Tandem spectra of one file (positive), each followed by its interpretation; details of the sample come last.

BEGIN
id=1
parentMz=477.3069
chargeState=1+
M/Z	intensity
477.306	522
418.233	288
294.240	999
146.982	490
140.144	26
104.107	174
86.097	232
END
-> Mass differences fit C3H9N to 418.233. Fragments with one fitting formula: 104.107 C5H14NO+, 86.097 C5H12N+. Elutes at 3.8 min.

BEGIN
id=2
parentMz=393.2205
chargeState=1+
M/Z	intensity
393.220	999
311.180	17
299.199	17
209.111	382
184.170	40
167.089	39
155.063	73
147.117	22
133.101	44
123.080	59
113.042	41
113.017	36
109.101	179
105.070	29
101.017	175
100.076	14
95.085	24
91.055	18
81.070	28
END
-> Likely formula C21H32N2O3S ([M+H]+, ion C21H33N2O3S+). Estimated probability 0.75. Elutes at 3.8 min.
Annotated peaks: 81.070 C6H9+; 91.055 C7H7+; 95.085 C7H11+; 101.017 C3H5N2S+; 105.070 C8H9+; 109.101 C8H13+; 113.017 C4H5N2S+; 113.042 C6H9S+; 123.080 C8H11O+; 133.101 C10H13+; 147.117 C11H15+; 155.063 C7H11N2S+; 167.089 C10H15S+; 184.170 C11H22NO+; 209.111 C11H17N2S+ (loss of C10H16O3); 299.199 C20H27O2+ (loss of CH6N2OS); 311.180 C16H27N2O2S+ (loss of C5H6O); 393.220 precursor

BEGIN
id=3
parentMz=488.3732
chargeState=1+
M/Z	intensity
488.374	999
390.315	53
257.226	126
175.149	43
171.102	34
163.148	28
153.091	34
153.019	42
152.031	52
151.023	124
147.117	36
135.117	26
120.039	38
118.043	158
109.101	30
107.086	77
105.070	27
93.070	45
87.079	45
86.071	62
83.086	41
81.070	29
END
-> Ion formula probably C30H50NO4+. Estimated probability 0.67. Elutes at 3.8 min.
Annotated peaks: 81.070 C6H9+; 83.086 C6H11+; 93.070 C7H9+; 105.070 C8H9+; 107.086 C8H11+; 109.101 C8H13+; 135.117 C10H15+; 147.117 C11H15+; 153.019 C7H5O4+; 153.091 C9H13O2+; 163.148 C12H19+; 171.102 C9H15O3+; 175.149 C13H19+; 257.226 C19H29+; 390.315 C28H40N+ (loss of C2H10O4); 488.374 precursor

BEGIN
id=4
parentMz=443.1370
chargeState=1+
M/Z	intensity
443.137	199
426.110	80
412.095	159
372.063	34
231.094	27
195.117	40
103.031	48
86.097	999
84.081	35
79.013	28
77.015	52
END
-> Mass differences fit CH5N to 412.095. Fragments with one fitting formula: 86.097 C5H12N+. Elutes at 3.9 min.

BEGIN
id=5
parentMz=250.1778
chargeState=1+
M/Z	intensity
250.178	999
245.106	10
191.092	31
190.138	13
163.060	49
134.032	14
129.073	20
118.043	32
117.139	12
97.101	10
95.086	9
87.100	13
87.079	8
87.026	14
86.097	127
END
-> The ion is C13H25NNaO2+. Another ion of the same compound would help confirm this. Elutes at 3.9 min.

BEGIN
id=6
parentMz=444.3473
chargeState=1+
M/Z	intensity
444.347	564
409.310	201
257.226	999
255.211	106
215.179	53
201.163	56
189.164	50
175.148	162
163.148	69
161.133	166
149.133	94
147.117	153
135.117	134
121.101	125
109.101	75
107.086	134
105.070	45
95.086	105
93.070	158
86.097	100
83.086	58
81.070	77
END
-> Ion formula probably C28H46NO3+. This scan alone may not settle the call. Estimated probability 0.75. Elutes at 3.9 min.
Annotated peaks: 81.070 C6H9+; 83.086 C6H11+; 86.097 C5H12N+; 93.070 C7H9+; 95.086 C7H11+; 105.070 C8H9+; 107.086 C8H11+; 109.101 C8H13+; 121.101 C9H13+; 135.117 C10H15+; 147.117 C11H15+; 149.133 C11H17+; 161.133 C12H17+; 163.148 C12H19+; 175.148 C13H19+; 189.164 C14H21+; 201.163 C15H21+; 215.179 C16H23+; 255.211 C19H27+ (loss of C9H19NO3); 257.226 C19H29+ (loss of C9H17NO3); 409.310 C28H41O2+ (loss of H2O + NH3); 444.347 precursor

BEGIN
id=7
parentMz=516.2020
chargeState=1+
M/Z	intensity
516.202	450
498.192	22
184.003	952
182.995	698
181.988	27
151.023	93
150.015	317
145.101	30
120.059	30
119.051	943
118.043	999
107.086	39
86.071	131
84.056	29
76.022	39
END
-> Formula candidates: C22H34N3O9S+ (score 0.16, explains 98%). Elutes at 4.0 min.

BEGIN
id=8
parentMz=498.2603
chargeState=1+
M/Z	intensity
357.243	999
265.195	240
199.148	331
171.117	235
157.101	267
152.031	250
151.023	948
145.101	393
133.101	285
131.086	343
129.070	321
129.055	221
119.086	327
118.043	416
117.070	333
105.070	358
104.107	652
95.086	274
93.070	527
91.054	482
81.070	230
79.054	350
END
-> Ion formula probably C25H41NO7P+. Estimated probability 0.59. Elutes at 4.0 min.
Annotated peaks: 79.054 C6H7+; 81.070 C6H9+; 91.054 C7H7+; 93.070 C7H9+; 95.086 C7H11+; 104.107 C5H14NO+; 105.070 C8H9+; 117.070 C9H9+; 119.086 C9H11+; 129.055 C6H9O3+; 129.070 C10H9+; 131.086 C10H11+; 133.101 C10H13+; 145.101 C11H13+; 157.101 C12H13+; 171.117 C13H15+; 199.148 C15H19+; 265.195 C20H25+; 357.243 C23H33O3+ (loss of C2H8NO4P)

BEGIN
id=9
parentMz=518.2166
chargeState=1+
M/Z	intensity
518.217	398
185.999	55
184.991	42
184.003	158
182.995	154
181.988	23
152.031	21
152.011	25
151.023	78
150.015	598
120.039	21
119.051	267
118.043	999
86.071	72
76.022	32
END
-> Formula candidates: C22H36N3O9S+ (score 0.17, explains 92%). Elutes at 4.0 min.

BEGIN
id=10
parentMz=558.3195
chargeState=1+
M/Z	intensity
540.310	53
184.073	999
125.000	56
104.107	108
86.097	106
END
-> A weak lead: LPC 20:5;O, C28H48NO8P, [M+H]+. Estimated probability 0.67. Elutes at 4.0 min.
Annotated peaks: 86.097 C5H12N+; 104.107 C5H14NO+; 125.000 C2H6O4P+; 184.073 C5H15NO4P+; 540.310 C28H47NO7P+ (loss of H2O)

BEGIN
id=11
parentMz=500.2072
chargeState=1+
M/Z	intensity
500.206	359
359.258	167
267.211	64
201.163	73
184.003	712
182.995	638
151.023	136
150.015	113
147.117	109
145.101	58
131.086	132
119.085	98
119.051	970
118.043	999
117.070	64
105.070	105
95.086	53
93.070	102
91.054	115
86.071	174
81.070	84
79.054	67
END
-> Fragments with one fitting formula: 147.117 C11H15+, 145.101 C11H13+, 131.086 C10H11+, 119.085 C9H11+, 117.070 C9H9+, 105.070 C8H9+, 95.086 C7H11+, 93.070 C7H9+, 91.054 C7H7+, 81.070 C6H9+, 79.054 C6H7+. Elutes at 4.0 min.

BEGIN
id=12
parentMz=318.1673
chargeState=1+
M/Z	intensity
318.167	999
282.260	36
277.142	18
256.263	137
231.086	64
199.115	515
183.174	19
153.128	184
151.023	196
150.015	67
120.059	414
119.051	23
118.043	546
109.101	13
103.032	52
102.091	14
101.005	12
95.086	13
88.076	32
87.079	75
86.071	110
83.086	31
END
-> Fragments with one fitting formula: 88.076 C4H10NO+, 83.086 C6H11+. Elutes at 4.1 min.

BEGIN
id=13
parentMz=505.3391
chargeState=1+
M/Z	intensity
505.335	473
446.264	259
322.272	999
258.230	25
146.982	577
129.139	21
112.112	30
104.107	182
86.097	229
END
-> Mass differences fit C3H9N to 446.264. Fragments with one fitting formula: 104.107 C5H14NO+, 86.097 C5H12N+. Elutes at 4.1 min.

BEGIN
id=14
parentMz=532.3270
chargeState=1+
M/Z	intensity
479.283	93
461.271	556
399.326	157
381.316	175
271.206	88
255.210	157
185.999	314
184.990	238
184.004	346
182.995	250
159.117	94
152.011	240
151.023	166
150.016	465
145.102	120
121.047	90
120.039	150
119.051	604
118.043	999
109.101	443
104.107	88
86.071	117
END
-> Ion formula probably C30H46NO7+. Estimated probability 0.57. Elutes at 4.1 min.
Annotated peaks: 109.101 C8H13+; 145.102 C11H13+; 151.023 C4H7O6+; 152.011 C7H4O4+•; 159.117 C12H15+; 255.210 C19H27+; 271.206 C19H27O+; 381.316 C27H41O+ (loss of C3H5NO6); 399.326 C27H43O2+ (loss of C3H3NO5); 461.271 C30H37O4+ (loss of H9NO3)

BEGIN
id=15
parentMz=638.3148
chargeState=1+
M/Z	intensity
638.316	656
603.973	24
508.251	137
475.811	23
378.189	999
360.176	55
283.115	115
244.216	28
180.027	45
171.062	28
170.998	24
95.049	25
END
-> Formula candidates: C30H49NNaO12+ (score 0.09, explains 85%). Elutes at 4.2 min.

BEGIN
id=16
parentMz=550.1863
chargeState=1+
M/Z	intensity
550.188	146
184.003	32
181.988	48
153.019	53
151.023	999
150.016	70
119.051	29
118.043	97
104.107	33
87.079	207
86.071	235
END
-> Formula candidates: C25H32N3O9S+ (score 0.09, explains 97%). Elutes at 4.2 min.

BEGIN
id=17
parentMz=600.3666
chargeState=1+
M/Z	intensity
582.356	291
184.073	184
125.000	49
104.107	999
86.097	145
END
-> Mass differences fit H2O to 582.356. Formula candidates: C31H55NO8P+ (score 0.83, explains 100%); C36H51NNaO5+ (score 0.14, explains 100%). If right, neutral C31H54NO8P, [M+H]+. Under C31H55NO8P+: assigned ions: 582.356 C31H53NO7P+, 184.073 C5H15NO4P+, 125.000 C2H6O4P+, 104.107 C5H14NO+, 86.097 C5H12N+. Elutes at 4.2 min.

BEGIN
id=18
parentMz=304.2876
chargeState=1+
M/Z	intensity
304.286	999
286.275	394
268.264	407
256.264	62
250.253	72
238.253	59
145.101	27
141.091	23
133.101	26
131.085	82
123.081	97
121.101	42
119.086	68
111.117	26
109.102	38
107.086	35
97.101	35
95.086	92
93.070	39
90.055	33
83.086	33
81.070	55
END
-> Ion formula probably C17H38NO3+. Estimated probability 0.72. Elutes at 4.2 min.
Annotated peaks: 81.070 C6H9+; 83.086 C6H11+; 90.055 C3H8NO2+; 93.070 C7H9+; 95.086 C7H11+; 97.101 C7H13+; 107.086 C8H11+ (loss of C9H27NO3); 109.102 C8H13+ (loss of C9H25NO3); 111.117 C8H15+ (loss of C9H23NO3); 119.086 C9H11+ (loss of C8H27NO3); 121.101 C9H13+ (loss of C8H25NO3); 123.081 C8H11O+ (loss of C9H27NO2); 133.101 C10H13+ (loss of C7H25NO3); 141.091 C8H13O2+ (loss of C9H25NO); 238.253 C16H32N+ (loss of CH6O3); 250.253 C17H32N+ (loss of 3 H2O); 256.264 C16H34NO+ (loss of CH4O2); 268.264 C17H34NO+ (loss of 2 H2O); 286.275 C17H36NO2+ (loss of H2O); 304.286 precursor

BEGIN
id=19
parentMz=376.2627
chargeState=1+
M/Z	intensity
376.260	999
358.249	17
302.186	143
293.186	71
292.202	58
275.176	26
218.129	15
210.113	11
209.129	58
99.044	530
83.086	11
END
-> Ion formula probably C21H34N3O3+. Estimated probability 0.63. Elutes at 4.3 min.
Annotated peaks: 99.044 C5H7O2+; 209.129 C11H17N2O2+ (loss of C10H17NO); 275.176 C16H23N2O2+ (loss of C5H11NO); 292.202 C16H26N3O2+ (loss of C5H8O); 293.186 C16H25N2O3+ (loss of C5H9N); 302.186 C17H24N3O2+ (loss of C4H10O); 376.260 precursor
Ranked candidates for C21H33N3O3 [M+H]+: CC(C)(C)C(=O)Nc1cc(NC(=O)C(C)(C)C)cc(NC(=O)C(C)(C)C)c1: 0.19; something else: 0.81

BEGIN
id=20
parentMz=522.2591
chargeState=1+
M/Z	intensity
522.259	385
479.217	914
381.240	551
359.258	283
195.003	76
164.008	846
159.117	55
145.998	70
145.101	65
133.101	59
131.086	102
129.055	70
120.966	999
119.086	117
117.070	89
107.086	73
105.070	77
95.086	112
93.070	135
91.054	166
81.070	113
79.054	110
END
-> The ion is C25H42NNaO7P+. Likely class: Glycerophospholipids. Estimated probability 0.98. Elutes at 4.4 min.
Annotated peaks: 79.054 C6H7+; 81.070 C6H9+; 91.054 C7H7+; 93.070 C7H9+; 95.086 C7H11+; 105.070 C8H9+; 107.086 C8H11+; 117.070 C9H9+; 119.086 C9H11+; 129.055 C6H9O3+; 131.086 C10H11+; 133.101 C10H13+; 145.101 C11H13+; 145.998 C2H6NNaO3P+; 159.117 C12H15+; 164.008 C2H8NNaO4P+; 195.003 C3H9NaO6P+; 359.258 C23H35O3+ (loss of C2H7NNaO4P); 381.240 C23H34NaO3+ (loss of C2H8NO4P); 479.217 C23H37NaO7P+ (loss of C2H5N); 522.259 precursor

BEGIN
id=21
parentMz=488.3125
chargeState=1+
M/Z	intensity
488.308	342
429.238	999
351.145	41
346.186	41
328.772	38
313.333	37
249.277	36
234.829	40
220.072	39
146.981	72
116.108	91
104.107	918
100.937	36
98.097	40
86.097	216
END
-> Likely formula C23H48NO6P ([M+Na]+, ion C23H48NNaO6P+). Estimated probability 0.96. Elutes at 4.5 min.
Annotated peaks: 86.097 C5H12N+; 104.107 C5H14NO+; 116.108 C6H14NO+; 146.981 C2H5NaO4P+; 429.238 C20H39NaO6P+ (loss of C3H9N); 488.308 precursor

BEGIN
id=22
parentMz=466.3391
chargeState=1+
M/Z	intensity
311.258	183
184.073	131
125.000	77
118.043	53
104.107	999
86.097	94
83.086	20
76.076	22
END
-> Fragments with one fitting formula: 104.107 C5H14NO+, 86.097 C5H12N+. Elutes at 4.6 min.

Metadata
Organism or sample type: Tunicata
MS platform: Q Exactive
Preparation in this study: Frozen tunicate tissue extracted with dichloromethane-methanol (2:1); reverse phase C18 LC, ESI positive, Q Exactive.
Study design: Didemnid tunicates were collected around Algoa Bay, extracted for untargeted LC-MS/MS. The data were used for feature-based molecular networking and GNPS ion identity networking to explore natural products across tunicate species and sites.
Material: tunicate tissue
Extract: dichloromethane-methanol (2:1)
Method: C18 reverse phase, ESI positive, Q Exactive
Strain: Didemnum sp - Black and cream patch
Data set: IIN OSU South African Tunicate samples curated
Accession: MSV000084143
